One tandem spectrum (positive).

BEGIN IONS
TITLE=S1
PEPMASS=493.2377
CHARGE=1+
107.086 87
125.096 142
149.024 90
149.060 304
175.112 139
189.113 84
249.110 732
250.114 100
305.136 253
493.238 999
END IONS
Best ion formula, uncertain: C24H38NaO9+. This scan alone may not settle the call. (p = 0.72). Eluted at 3.3 min.
Peak formulas, by exact mass: 493.238 precursor; 305.136 C15H22NaO5+; 249.110 C12H18NaO4+; 189.113 C9H17O4+; 175.112 C12H15O+; 149.060 C9H9O2+; 149.024 C8H5O3+; 125.096 C8H13O+; 107.086 C8H11+

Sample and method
Species: Homo sapiens
Instrument: Q Exactive
Extract: ethanol-water (9:1)
Material: feces
Time: day 5
Method: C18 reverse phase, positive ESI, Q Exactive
